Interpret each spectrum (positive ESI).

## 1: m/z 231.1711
69.070[85] (C5H9+)
70.066[72]
72.081[245] (C4H10N+)
86.096[999] (C5H12N+)
87.101[51]
116.071[59] (C5H10NO2+)
215.094[146]
Interpretation: Tentatively H-Ile-Val-OH, CCC(C)C(N)C(=O)NC(C(=O)O)C(C)C or a related isomer (C11H22N2O3, [M+H]+). This scan alone may not settle the call. RT 0.9 min.
Candidates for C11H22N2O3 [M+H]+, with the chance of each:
- H-Ile-Val-OH, CCC(C)C(N)C(=O)NC(C(=O)O)C(C)C (10%)
- Leucylvaline, CC(C)CC(N)C(=O)NC(C(=O)O)C(C)C (8%)
- not listed (82%)

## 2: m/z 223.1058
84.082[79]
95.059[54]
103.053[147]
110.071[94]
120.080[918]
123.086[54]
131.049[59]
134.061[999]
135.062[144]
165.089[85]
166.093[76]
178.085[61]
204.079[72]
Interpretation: Small ions: 120.080 C8H10N+. No formula scored well. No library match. RT 1.0 min.

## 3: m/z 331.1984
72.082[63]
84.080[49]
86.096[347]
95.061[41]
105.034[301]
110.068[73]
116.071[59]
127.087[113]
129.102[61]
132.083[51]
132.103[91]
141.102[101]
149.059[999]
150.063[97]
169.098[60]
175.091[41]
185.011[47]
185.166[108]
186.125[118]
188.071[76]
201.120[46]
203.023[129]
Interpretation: Small ions: 141.102 C7H13N2O+, 127.087 C6H11N2O+, 116.071 C5H10NO2+, 86.096 C5H12N+. No formula scored well. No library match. RT 1.0 min.

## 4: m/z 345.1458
72.082[65] (C4H10N+)
84.043[49]
86.098[61]
91.054[136] (C7H7+)
102.056[109] (C4H8NO2+)
105.034[88] (C7H5O+)
119.052[97]
120.053[57]
124.038[58]
124.079[52]
126.051[56]
136.076[999] (C8H10NO+)
137.080[132]
156.102[65] (C8H14NO2+)
163.076[97] (C10H11O2+)
167.082[120] (C8H11N2O2+)
171.079[76]
183.114[163]
197.122[54]
201.123[149]
256.096[52] (C15H14NO3+ (loss of C3H7NO2))
273.124[80] (C15H17N2O3+ (loss of C3H4O2))
Interpretation: Tentatively Tyr-Tyr, NC(Cc1ccc(O)cc1)C(=O)NC(Cc1ccc(O)cc1)C(=O)O or a related isomer (C18H20N2O5, [M+H]+). RT 1.2 min.
Candidates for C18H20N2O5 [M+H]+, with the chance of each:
- Tyr-Tyr, NC(Cc1ccc(O)cc1)C(=O)NC(Cc1ccc(O)cc1)C(=O)O (15%)
- not listed (85%)

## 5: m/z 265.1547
103.054[138] (C8H7+)
120.081[999] (C8H10N+)
121.084[136]
249.136[59]
Interpretation: [M+H]+ of C14H20N2O3; probably Phenylalanylvaline, CC(C)C(NC(=O)C(N)Cc1ccccc1)C(=O)O or a near isomer. Class: Carboxylic acids and derivatives. RT 1.7 min.
Candidates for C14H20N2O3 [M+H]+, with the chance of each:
- Phenylalanylvaline, CC(C)C(NC(=O)C(N)Cc1ccccc1)C(=O)O (75%)
- not listed (25%)

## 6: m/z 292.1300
86.095[72]
91.054[162] (C7H7+)
103.056[61]
110.071[90] (C5H8N3+)
118.066[58] (C8H8N+)
119.048[283] (C6H5N3+•)
120.079[63]
136.076[999] (C8H10NO+)
146.061[165] (C9H8NO+)
147.045[333] (C9H7O2+)
160.076[48] (C10H10NO+)
170.059[49]
188.070[317] (C11H10NO2+)
Interpretation: Likely formula C14H17N3O4 ([M+H]+, ion C14H18N3O4+). Class: Carboxylic acids and derivatives. RT 1.7 min.

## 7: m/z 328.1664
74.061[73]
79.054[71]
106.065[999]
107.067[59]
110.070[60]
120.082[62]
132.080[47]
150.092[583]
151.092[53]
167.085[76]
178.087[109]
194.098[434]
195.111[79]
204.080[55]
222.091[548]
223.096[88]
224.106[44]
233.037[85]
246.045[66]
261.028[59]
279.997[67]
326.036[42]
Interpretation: Small ions: 150.092 C9H12NO+, 106.065 C7H8N+. Candidate ion formulas, none certain: C18H22N3O3+ (45% of fragment height). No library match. RT 1.7 min.

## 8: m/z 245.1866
69.071[125] (C5H9+)
84.081[54] (C5H10N+)
86.097[999] (C5H12N+)
132.100[42]
186.091[120]
233.141[215]
Interpretation: Likely formula C12H24N2O3 ([M+H]+, ion C12H25N2O3+). This scan alone may not settle the call. RT 1.9 min.

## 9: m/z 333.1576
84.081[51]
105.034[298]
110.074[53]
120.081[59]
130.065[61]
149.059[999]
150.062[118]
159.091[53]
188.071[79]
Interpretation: Candidate ion formulas, none certain: C14H26N2O5P+ (90% of fragment height). The first would be C14H25N2O5P as [M+H]+. Assuming C14H26N2O5P+: assigned ions: 188.071 C11H10NO2+, 159.091 C10H11N2+, 149.059 C9H9O2+, 130.065 C9H8N+, 120.081 C8H10N+, 105.034 C7H5O+, 84.081 C5H10N+. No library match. RT 2.0 min.

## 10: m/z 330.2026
70.066[59] (C4H8N+)
84.043[57]
86.095[190]
105.034[342] (C7H5O+)
110.072[227]
116.070[79] (C5H10NO2+)
129.103[64] (C6H13N2O+)
130.051[55] (C5H8NO3+)
130.085[55] (C6H12NO2+)
136.075[135] (C8H10NO+)
142.122[213]
143.117[117] (C7H15N2O+)
146.065[55]
149.060[999] (C9H9O2+)
150.067[114] (C7H8N3O+)
154.086[68] (C8H12NO2+)
156.075[64]
185.163[65]
187.144[577] (C9H19N2O2+)
188.149[89]
220.025[85]
254.149[66] (C12H20N3O3+ (loss of C3H8O2))
Interpretation: Tentative composition C15H28N3O5+. This spectrum alone may not be enough to confirm it. RT 2.3 min.

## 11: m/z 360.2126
72.081[384] (C4H10N+)
83.059[186] (C4H7N2+)
84.044[456] (C4H6NO+)
84.080[128] (C5H10N+)
86.096[573] (C5H12N+)
102.056[187] (C4H8NO2+)
110.071[224] (C5H8N3+)
129.066[217] (C5H9N2O2+)
129.104[170]
132.101[185] (C6H14NO2+)
138.090[317]
141.065[242] (C6H9N2O2+)
152.107[145] (C9H14NO+)
156.104[275]
163.040[201]
163.077[150]
183.112[999] (C9H15N2O2+)
188.071[172] (C11H10NO2+)
196.146[641]
197.130[478]
201.124[937] (C9H17N2O3+)
214.155[266] (C10H20N3O2+)
Interpretation: Tentatively Glu-Leu-Val, CC(C)CC(NC(=O)C(N)CCC(=O)O)C(=O)NC(C(=O)O)C(C)C or a related isomer (C16H29N3O6, [M+H]+). RT 2.5 min.

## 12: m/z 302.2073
72.081[424] (C4H10N+)
84.081[107] (C5H10N+)
86.096[393] (C5H12N+)
106.066[243]
110.071[339] (C5H8N3+)
120.080[212] (C8H10N+)
125.069[91]
129.102[155] (C6H13N2O+)
130.063[101]
130.086[109] (C6H12NO2+)
142.086[142] (C7H12NO2+)
143.118[999] (C7H15N2O+)
155.086[86] (C12H11+)
156.074[145]
156.141[100]
175.121[101]
183.095[235]
185.103[90]
187.108[207] (C8H15N2O3+)
194.087[89]
213.093[83]
242.056[130]
Interpretation: Likely formula C14H27N3O4 ([M+H]+, ion C14H28N3O4+). This scan alone may not settle the call. RT 2.5 min.
Candidates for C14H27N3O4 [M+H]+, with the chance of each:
- Ala-Leu-Val, CC(C)CC(NC(=O)C(C)N)C(=O)NC(C(=O)O)C(C)C (10%)
- Ala-Ile-Val, CCC(C)C(NC(=O)C(C)N)C(=O)NC(C(=O)O)C(C)C (9%)
- not listed (81%)

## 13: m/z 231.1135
70.064[71] (C4H8N+)
84.081[124] (C5H10N+)
97.072[54]
118.067[57]
129.104[74]
130.065[184] (C9H8N+ indolylmethyl (quinolinium))
135.045[50] (C8H7O2+ (loss of C5H8N2))
143.073[314] (C10H9N+•)
144.079[80]
146.062[147]
154.068[104]
155.075[96]
156.083[116]
157.091[101]
158.026[53]
158.097[999] (C11H12N+ (loss of C2H3NO2))
159.100[64]
167.072[98]
168.082[448]
170.063[74]
170.094[72]
191.032[57]
Interpretation: [M+H]+ of C13H14N2O2, probably Tetrahydroharman-3-carboxylic acid, CC1NC(C(=O)O)Cc2c1[nH]c1ccccc21. This scan alone may not settle the call. RT 2.6 min.
Candidates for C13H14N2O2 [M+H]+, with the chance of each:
- Tetrahydroharman-3-carboxylic acid, CC1NC(C(=O)O)Cc2c1[nH]c1ccccc21 (80%)
- not listed (20%)

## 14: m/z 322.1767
70.065[161] (C4H8N+)
84.080[154] (C5H10N+)
86.097[194] (C5H12N+)
108.044[144] (C6H6NO+)
110.071[168] (C5H8N3+)
120.082[210] (C8H10N+)
124.076[172] (C7H10NO+)
129.102[299] (C6H13N2O+)
135.091[96]
136.076[101] (C8H10NO+)
138.092[923] (C8H12NO+)
140.070[90] (C7H10NO2+)
143.118[278] (C7H15N2O+)
145.028[173] (C9H5O2+)
156.077[101] (C6H10N3O2+)
163.088[604] (C9H11N2O+)
164.089[122]
167.082[111] (C8H11N2O2+)
168.065[322] (C8H10NO3+)
177.055[159] (C10H9O3+)
181.097[999] (C9H13N2O2+)
185.092[173] (C8H13N2O3+)
Interpretation: Tentative composition C16H24N3O4+. This ion alone may not settle the call. RT 2.6 min.

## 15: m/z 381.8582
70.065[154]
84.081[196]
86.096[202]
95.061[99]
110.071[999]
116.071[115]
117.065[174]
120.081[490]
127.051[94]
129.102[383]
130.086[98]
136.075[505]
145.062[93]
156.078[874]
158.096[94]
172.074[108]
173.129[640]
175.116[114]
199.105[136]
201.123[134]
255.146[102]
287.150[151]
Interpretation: Small ions: 158.096 C11H12N+, 129.102 C6H13N2O+, 127.051 C5H7N2O2+, 120.081 C8H10N+, 116.071 C5H10NO2+, 110.071 C5H8N3+, 95.061 C5H7N2+, 86.096 C5H12N+, 84.081 C5H10N+, 70.065 C4H8N+. No formula scored well. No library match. RT 2.6 min.

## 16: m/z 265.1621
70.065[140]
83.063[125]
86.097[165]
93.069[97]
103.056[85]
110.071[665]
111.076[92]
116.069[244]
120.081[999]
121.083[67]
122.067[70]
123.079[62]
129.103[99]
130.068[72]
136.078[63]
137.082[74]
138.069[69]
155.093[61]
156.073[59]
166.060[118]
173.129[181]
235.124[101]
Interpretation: Small ions: 173.129 C8H17N2O2+, 110.071 C5H8N3+, 93.069 C7H9+, 86.097 C5H12N+, 70.065 C4H8N+. No formula scored well. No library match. RT 2.6 min.

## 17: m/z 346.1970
72.081[162] (C4H10N+)
84.080[105] (C5H10N+)
86.096[318] (C5H12N+)
88.038[74] (C3H6NO2+)
110.073[170]
120.081[133] (C8H10N+)
127.085[352]
129.103[101] (C6H13N2O+)
136.077[96]
141.103[123] (C7H13N2O+)
142.086[437] (C7H12NO2+)
152.071[78] (C8H10NO2+)
155.120[83]
156.078[59]
156.103[122]
169.098[117]
183.114[59] (C9H15N2O2+)
187.108[999] (C8H15N2O3+)
188.112[57]
200.142[75]
201.123[384] (C9H17N2O3+)
265.093[52]
Interpretation: Likely formula C15H27N3O6 ([M+H]+, ion C15H28N3O6+). This scan alone may not settle the call. RT 2.6 min.

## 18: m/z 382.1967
70.065[61] (C4H8N+)
72.081[57] (C4H10N+)
84.080[98] (C5H10N+)
86.097[449] (C5H12N+)
110.072[296] (C5H8N3+)
111.075[80]
120.080[158] (C8H10N+)
128.107[114] (C7H14NO+)
129.102[281] (C6H13N2O+)
136.076[627] (C8H10NO+)
137.079[51]
156.077[201] (C6H10N3O2+)
165.056[87] (C9H9O3+)
173.129[999] (C8H17N2O2+)
174.131[92]
178.136[56]
182.081[117] (C9H12NO3+)
183.112[53] (C9H15N2O2+)
201.126[70]
221.128[48] (C12H17N2O2+)
222.125[54]
251.102[62] (C12H15N2O4+)
Interpretation: Tentatively Leu-Tyr-Ser, CC(C)CC(N)C(=O)NC(Cc1ccc(O)cc1)C(=O)NC(CO)C(=O)O or a related isomer (C18H27N3O6, [M+H]+). RT 2.6 min.

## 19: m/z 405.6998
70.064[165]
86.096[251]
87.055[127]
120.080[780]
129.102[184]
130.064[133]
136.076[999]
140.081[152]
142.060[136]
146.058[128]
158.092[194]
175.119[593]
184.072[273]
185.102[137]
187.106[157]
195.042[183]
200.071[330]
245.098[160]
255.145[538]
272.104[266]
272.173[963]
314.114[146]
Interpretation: Small ions: 158.092 C6H12N3O2+, 136.076 C8H10NO+, 129.102 C6H13N2O+, 120.080 C8H10N+, 87.055 C3H7N2O+, 86.096 C5H12N+. No formula scored well. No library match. RT 2.7 min.

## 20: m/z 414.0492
85.028[470] (C4H5O2+)
86.096[115]
110.072[176]
120.080[104]
121.006[101] (C4H6ClO2+)
127.039[237] (C6H7O3+)
129.101[136]
136.076[124]
141.067[103]
145.005[172] (C6H6ClO2+)
152.986[95] (C5H7Cl2O+)
163.015[398] (C6H8ClO3+)
165.014[161]
173.132[91]
180.983[267] (C6H7Cl2O2+)
182.979[125]
182.998[95] (C6H9Cl2O2+)
198.992[999] (C6H9Cl2O3+)
200.990[663]
201.122[131]
215.140[171]
216.021[99]
Interpretation: [M+NH4]+ of C12H19Cl3O8; probably Sucralose, OCC1OC(OC2(CCl)OC(CCl)C(O)C2O)C(O)C(O)C1Cl or a near isomer. Class: Organooxygen compounds. This scan alone may not settle the call. RT 2.7 min.
Candidates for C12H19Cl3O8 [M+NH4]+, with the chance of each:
- Sucralose, OCC1OC(OC2(CCl)OC(CCl)C(O)C2O)C(O)C(O)C1Cl (37%)
- OCC1OC(CCl)(OC2OC(CCl)C(Cl)C(O)C2O)C(O)C1O (7%)
- OC1C(CCl)OC(OC2(CCl)OC(CCl)C(O)C2O)C(O)C1O (5%)
- OCC1(OC2OC(CCl)C(Cl)C(O)C2O)OC(CCl)C(O)C1O (4%)
- not listed (47%)

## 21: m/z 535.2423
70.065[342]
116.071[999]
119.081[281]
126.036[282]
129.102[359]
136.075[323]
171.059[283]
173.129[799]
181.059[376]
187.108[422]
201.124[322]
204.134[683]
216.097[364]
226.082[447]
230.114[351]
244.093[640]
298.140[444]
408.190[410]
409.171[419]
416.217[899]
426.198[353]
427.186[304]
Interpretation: Small ions: 129.102 C6H13N2O+, 119.081 C4H11N2O2+, 116.071 C5H10NO2+, 70.065 C4H8N+. No formula scored well. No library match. RT 2.8 min.

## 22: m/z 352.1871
72.082[119] (C4H10N+)
86.096[193] (C5H12N+)
110.071[214] (C5H8N3+)
114.038[164]
114.091[130] (C6H12NO+)
120.080[658] (C8H10N+)
130.065[284] (C9H8N+)
134.060[88] (C8H8NO+)
136.076[634] (C8H10NO+)
147.112[83]
150.055[444] (C8H8NO2+)
152.070[246] (C8H10NO2+)
159.113[999] (C7H15N2O2+)
160.043[572]
163.087[163] (C9H11N2O+)
164.071[336] (C9H10NO2+)
166.086[182] (C9H12NO2+)
207.112[116] (C11H15N2O2+)
225.087[298] (C10H13N2O4+)
249.102[119] (C16H13N2O+)
263.122[84]
281.132[125]
Interpretation: Likely formula C17H25N3O5 ([M+H]+, ion C17H26N3O5+). RT 2.9 min.

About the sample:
Sample origin: Homo sapiens
Instrument: maXis
Preparation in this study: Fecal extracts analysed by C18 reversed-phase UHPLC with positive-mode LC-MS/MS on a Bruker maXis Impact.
Sample metadata: treatment: ketone supplementation with ketogenic diet; material: feces; method: C18 RP-UHPLC, positive mode, Bruker maXis Impact; time: post supplementation
Study: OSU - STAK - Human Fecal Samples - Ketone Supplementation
Tags: fecal, ketone, human
MassIVE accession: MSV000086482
